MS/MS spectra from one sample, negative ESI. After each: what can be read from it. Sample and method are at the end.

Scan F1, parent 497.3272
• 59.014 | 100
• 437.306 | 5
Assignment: Tentative composition C31H45O5-. Energy setting: 27.5.
Peak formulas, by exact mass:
  59.014 C2H3O2-
  437.306 C29H41O3- (C2H4O2 lost)
Possible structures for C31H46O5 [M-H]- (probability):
  CC(=O)OC1CC2(C)C(CC=C3C4(C)CCC(O)C(C)C4CCC32C)C1=C(CCC=C(C)C)C(=O)O: 0.14
  none of these: 0.86

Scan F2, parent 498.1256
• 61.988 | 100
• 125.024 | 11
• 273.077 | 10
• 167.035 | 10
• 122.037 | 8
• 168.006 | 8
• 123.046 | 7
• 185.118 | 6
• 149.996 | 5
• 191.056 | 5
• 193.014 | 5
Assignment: Small ions: 125.024 C6H5O3-. No confident formula. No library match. Energy setting: 27.5.

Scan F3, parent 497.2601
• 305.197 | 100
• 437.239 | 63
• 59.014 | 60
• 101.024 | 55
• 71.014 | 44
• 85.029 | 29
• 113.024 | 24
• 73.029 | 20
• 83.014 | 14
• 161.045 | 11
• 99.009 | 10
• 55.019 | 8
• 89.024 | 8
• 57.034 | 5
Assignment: Likely formula C20H38O10 ([M+CH3COO]-, ion C22H41O12-). Energy setting: 27.5.
Peak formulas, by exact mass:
  55.019 C3H3O-
  57.034 C3H5O-
  59.014 C2H3O2-
  71.014 C3H3O2-
  73.029 C3H5O2-
  83.014 C4H3O2-
  85.029 C4H5O2-
  89.024 C3H5O3-
  99.009 C4H3O3-
  101.024 C4H5O3-
  113.024 C5H5O3-
  161.045 C6H9O5-
  305.197 C15H29O6-
  437.239 C20H37O10- (C2H4O2 lost)

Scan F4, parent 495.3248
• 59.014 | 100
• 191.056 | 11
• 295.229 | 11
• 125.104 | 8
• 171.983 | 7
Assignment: Small ions: 59.014 C2H3O2-. Ranked ion formulas (unconfirmed): C27H47N2O4S- 0.41. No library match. Energy setting: 27.5.

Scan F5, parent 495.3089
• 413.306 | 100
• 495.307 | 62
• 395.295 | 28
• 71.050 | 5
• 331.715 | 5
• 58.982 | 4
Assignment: Small ions: 71.050 C4H7O-. Ranked ion formulas (unconfirmed): C31H43O5- 0.18. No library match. Energy setting: 27.5.

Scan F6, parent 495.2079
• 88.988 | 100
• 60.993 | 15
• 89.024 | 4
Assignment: Tentative composition C21H35O13-. Energy setting: 27.5.
Peak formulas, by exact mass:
  60.993 CHO3-
  88.988 C2HO4-
  89.024 C3H5O3-

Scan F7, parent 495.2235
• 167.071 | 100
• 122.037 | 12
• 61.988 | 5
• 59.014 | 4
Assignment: Ranked ion formulas (unconfirmed): C26H31N4O6- 0.36. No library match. Energy setting: 27.5.

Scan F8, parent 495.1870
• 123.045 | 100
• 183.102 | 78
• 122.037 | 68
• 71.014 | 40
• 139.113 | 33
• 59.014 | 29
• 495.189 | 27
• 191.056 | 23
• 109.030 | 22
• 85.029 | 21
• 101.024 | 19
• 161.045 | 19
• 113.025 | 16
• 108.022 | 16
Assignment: Likely formula C24H32O11 ([M-H]-, ion C24H31O11-). Energy setting: 27.5.
Peak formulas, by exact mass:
  59.014 C2H3O2-
  71.014 C3H3O2-
  85.029 C4H5O2-
  101.024 C4H5O3-
  108.022 C6H4O2-•
  109.030 C6H5O2-
  113.025 C5H5O3-
  122.037 C7H6O2-•
  123.045 C7H7O2-
  139.113 C9H15O-
  161.045 C6H9O5-
  183.102 C10H15O3-
  191.056 C7H11O6-
  495.189 precursor

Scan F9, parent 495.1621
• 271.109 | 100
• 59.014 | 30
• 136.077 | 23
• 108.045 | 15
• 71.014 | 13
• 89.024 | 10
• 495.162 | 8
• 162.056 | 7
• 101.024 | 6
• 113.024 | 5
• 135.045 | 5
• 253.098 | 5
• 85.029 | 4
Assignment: Likely formula C22H28N2O11 ([M-H]-, ion C22H27N2O11-). Energy setting: 27.5.
Peak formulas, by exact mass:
  59.014 C2H3O2-
  71.014 C3H3O2-
  85.029 C4H5O2-
  89.024 C3H5O3-
  101.024 C4H5O3-
  108.045 C6H6NO-
  113.024 C5H5O3-
  135.045 C8H7O2-
  136.077 C8H10NO-
  162.056 C9H8NO2-
  253.098 C15H13N2O2-
  271.109 C15H15N2O3-
  495.162 precursor

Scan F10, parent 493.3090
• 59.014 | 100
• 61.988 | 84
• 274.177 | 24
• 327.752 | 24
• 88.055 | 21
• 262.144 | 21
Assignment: Small ions: 59.014 C2H3O2-. Ranked ion formulas (unconfirmed): C27H45N2O4S- 0.17. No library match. Energy setting: 27.5.

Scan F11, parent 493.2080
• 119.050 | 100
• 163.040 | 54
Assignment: Likely formula C25H34O10 ([M-H]-, ion C25H33O10-). Energy setting: 27.5.
Peak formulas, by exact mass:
  119.050 C8H7O-
  163.040 C9H7O3-

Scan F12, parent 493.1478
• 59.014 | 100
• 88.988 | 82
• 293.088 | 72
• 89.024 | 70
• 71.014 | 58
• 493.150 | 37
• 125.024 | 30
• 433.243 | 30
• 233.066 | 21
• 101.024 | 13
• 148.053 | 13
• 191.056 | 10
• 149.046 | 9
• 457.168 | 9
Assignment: Likely formula C21H30O11 ([M+Cl]-, ion C21H30ClO11-). Energy setting: 27.5.
Peak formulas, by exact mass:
  59.014 C2H3O2-
  71.014 C3H3O2-
  88.988 C2HO4-
  89.024 C3H5O3-
  101.024 C4H5O3-
  125.024 C6H5O3-
  148.053 C9H8O2-•
  149.046 C5H9O5-
  191.056 C7H11O6-
  233.066 C9H13O7-
  293.088 C11H17O9-
  493.150 precursor

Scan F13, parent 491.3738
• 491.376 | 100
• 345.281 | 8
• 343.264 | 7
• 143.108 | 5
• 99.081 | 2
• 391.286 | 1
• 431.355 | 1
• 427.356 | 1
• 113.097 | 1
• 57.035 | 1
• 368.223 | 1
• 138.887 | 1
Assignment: Composition C30H51O5-; not identified further. Class: Steroids and steroid derivatives. Energy setting: 27.5.
Peak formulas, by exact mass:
  57.035 C3H5O-
  99.081 C6H11O-
  113.097 C7H13O-
  143.108 C8H15O2-
  343.264 C23H35O2-
  391.286 C24H39O4-
  491.376 precursor

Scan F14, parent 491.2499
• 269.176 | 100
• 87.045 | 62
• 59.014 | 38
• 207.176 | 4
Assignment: Likely formula C21H36O9 ([M+CH3COO]-, ion C23H39O11-). Energy setting: 27.5.
Peak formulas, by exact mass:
  59.014 C2H3O2-
  87.045 C4H7O2-
  207.176 C14H23O-
  269.176 C15H25O4-

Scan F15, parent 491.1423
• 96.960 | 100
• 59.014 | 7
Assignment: Small ions: 59.014 C2H3O2-. Ranked ion formulas (unconfirmed): C17H31O14S- 0.22; C22H27N4O5S2- 0.13. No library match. Energy setting: 27.5.

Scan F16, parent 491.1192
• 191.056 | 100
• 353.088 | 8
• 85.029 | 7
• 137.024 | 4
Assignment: Ranked ion formulas (unconfirmed): C23H23O12- 0.89. The first would be C23H24O12 as [M-H]-. If C23H23O12-: peaks explained: 353.088 C16H17O9-, 191.056 C7H11O6-, 137.024 C7H5O3-, 85.029 C4H5O2-. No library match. Energy setting: 27.5.

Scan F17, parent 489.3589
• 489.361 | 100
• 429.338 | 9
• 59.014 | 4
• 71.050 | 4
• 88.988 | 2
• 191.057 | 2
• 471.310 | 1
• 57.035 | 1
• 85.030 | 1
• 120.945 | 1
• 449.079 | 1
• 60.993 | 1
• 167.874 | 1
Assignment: Tentative composition C30H49O5-. Energy setting: 27.5.
Peak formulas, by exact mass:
  57.035 C3H5O-
  59.014 C2H3O2-
  60.993 CHO3-
  71.050 C4H7O-
  85.030 C4H5O2-
  88.988 C2HO4-
  429.338 C28H45O3- (C2H4O2 lost)
  489.361 precursor

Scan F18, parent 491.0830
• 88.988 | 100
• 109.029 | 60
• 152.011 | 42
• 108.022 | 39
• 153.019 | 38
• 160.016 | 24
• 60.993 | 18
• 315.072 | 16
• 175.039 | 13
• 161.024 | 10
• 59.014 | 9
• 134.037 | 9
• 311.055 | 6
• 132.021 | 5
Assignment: Tentative composition C22H19O13-. Energy setting: 27.5.
Peak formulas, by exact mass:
  59.014 C2H3O2-
  60.993 CHO3-
  88.988 C2HO4-
  108.022 C6H4O2-•
  109.029 C6H5O2-
  152.011 C7H4O4-•
  153.019 C7H5O4-
  161.024 C9H5O3-
  175.039 C10H7O3-
  311.055 C17H11O6-

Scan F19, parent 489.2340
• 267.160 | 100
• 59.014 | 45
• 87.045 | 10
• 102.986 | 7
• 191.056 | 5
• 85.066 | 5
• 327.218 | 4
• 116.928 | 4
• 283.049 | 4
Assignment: Likely formula C21H34O9 ([M+CH3COO]-, ion C23H37O11-). Energy setting: 27.5.
Peak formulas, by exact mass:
  59.014 C2H3O2-
  85.066 C5H9O-
  87.045 C4H7O2-
  191.056 C7H11O6-
  267.160 C15H23O4-
  327.218 C18H31O5-

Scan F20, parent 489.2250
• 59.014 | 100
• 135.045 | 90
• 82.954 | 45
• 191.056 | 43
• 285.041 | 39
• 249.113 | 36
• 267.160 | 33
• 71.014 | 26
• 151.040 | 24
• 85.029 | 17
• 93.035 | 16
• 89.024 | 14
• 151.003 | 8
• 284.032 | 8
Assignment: Small ions: 93.035 C6H5O-, 89.024 C3H5O3-, 85.029 C4H5O2-, 71.014 C3H3O2-, 59.014 C2H3O2-. No confident formula. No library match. Energy setting: 27.5.

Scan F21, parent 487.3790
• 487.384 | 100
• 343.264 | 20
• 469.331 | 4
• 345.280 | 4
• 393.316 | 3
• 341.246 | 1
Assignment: Ranked ion formulas (unconfirmed): C31H51O4- 0.69. The first would be C31H52O4 as [M-H]-. If C31H51O4-: assigned ions: 393.316 C28H41O-, 345.280 C23H37O2-, 343.264 C23H35O2-. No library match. Energy setting: 27.5.

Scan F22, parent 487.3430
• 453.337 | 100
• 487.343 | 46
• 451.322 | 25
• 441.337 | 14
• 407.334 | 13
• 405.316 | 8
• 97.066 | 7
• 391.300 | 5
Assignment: Composition C30H47O5-; not identified further. Energy setting: 27.5.

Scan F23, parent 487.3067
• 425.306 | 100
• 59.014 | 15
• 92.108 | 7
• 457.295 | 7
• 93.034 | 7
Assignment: Small ions: 93.034 C6H5O-, 59.014 C2H3O2-. Ranked ion formulas (unconfirmed): C29H43O6- 0.48. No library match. Energy setting: 27.5.

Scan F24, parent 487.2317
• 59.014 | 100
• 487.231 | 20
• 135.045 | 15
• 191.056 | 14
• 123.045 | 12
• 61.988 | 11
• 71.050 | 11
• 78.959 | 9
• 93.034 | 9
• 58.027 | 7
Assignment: Small ions: 123.045 C7H7O2-, 93.034 C6H5O-, 71.050 C4H7O-, 59.014 C2H3O2-. No confident formula. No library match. Energy setting: 27.5.

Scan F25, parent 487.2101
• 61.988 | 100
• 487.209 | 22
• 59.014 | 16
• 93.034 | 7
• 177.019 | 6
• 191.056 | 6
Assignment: Small ions: 93.034 C6H5O-, 59.014 C2H3O2-. Ranked ion formulas (unconfirmed): C22H35N2O8S- 0.19. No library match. Energy setting: 27.5.

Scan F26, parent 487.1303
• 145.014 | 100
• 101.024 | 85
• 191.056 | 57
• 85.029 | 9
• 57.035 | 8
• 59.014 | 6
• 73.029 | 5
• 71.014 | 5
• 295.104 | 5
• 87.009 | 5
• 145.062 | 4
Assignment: Likely formula C17H28O16 ([M-H]-, ion C17H27O16-). Energy setting: 27.5.
Peak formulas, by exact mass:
  57.035 C3H5O-
  59.014 C2H3O2-
  71.014 C3H3O2-
  73.029 C3H5O2-
  85.029 C4H5O2-
  87.009 C3H3O3-
  101.024 C4H5O3-
  145.014 C5H5O5-
  191.056 C7H11O6-
  295.104 C11H19O9-

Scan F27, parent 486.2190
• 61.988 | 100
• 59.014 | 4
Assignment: Ranked ion formulas (unconfirmed): C19H36NO13- 0.57. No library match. Energy setting: 27.5.

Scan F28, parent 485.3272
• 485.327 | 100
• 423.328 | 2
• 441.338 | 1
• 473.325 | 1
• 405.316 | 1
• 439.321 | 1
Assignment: Composition C30H45O5-; not identified further. Energy setting: 27.5.
Peak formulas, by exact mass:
  405.316 C29H41O- (CH4O4 lost)
  439.321 C29H43O3- (CH2O2 lost)
  441.338 C29H45O3- (CO2 lost)
  485.327 precursor

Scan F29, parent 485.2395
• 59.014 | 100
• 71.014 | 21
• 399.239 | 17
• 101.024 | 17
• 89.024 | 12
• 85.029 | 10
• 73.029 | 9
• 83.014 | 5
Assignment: Tentative composition C24H37O10-. Energy setting: 27.5.
Peak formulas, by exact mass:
  59.014 C2H3O2-
  71.014 C3H3O2-
  73.029 C3H5O2-
  83.014 C4H3O2-
  85.029 C4H5O2-
  89.024 C3H5O3-
  101.024 C4H5O3-
  399.239 C21H35O7- (C3H2O3 lost)

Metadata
Organism listed for the study: Nerium oleander
Acquired on: Q Exactive
Title: Reference metabolome of Nerium oleander, several tissues, redundant spectra removed
